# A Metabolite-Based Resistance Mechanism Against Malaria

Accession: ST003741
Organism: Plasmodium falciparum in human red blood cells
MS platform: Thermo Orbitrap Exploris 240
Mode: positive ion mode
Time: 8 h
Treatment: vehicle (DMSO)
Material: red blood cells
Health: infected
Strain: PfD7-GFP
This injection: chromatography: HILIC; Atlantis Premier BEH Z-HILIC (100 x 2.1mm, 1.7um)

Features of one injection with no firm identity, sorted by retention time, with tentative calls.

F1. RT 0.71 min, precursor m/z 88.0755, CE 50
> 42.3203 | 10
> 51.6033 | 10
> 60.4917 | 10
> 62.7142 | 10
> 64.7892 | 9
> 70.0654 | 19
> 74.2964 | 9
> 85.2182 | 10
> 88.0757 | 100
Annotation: Ion formula C4H10NO+; adduct and structure open. This scan alone may not settle the call.

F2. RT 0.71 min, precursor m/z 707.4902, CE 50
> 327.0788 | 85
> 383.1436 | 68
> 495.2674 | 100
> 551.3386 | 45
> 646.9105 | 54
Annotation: Tentative composition C35H72NaO12+. Another ion of the same compound would help confirm this.

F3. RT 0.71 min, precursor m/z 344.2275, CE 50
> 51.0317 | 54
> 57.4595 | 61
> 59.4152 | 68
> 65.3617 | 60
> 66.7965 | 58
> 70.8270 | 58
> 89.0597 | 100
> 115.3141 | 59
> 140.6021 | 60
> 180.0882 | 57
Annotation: Tentatively heptaethylene glycol, OCCOCCOCCOCCOCCOCCOCCO (C14H30O8, [M+NH4]+). Much of the strong signal is not assigned to this ion.

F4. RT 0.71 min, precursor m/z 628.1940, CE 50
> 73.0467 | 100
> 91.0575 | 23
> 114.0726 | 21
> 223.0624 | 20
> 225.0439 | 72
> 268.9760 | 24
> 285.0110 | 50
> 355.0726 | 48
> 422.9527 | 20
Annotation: Reads as siloxane background ion.

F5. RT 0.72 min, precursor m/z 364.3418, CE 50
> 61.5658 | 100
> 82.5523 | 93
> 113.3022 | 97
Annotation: Ion formula C20H46NO4+; adduct and structure open. This scan alone may not settle the call. Much of the strong signal is not assigned to this ion.

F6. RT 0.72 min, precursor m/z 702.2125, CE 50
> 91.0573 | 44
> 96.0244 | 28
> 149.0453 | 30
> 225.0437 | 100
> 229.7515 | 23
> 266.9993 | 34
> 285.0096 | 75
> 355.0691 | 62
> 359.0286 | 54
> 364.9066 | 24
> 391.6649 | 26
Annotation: Reads as siloxane background ion. This scan alone may not settle the call.

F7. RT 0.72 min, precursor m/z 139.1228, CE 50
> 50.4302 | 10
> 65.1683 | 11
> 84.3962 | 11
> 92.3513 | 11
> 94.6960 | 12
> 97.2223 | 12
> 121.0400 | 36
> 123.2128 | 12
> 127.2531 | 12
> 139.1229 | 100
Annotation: Tentative composition C8H15N2+. This scan alone may not settle the call. Much of the strong signal is not assigned to this ion. The spectrum may be mixed.

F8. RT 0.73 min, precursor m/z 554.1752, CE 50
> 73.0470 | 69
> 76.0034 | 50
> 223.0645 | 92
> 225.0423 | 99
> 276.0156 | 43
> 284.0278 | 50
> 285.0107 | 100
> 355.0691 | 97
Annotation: Reads as siloxane background ion.
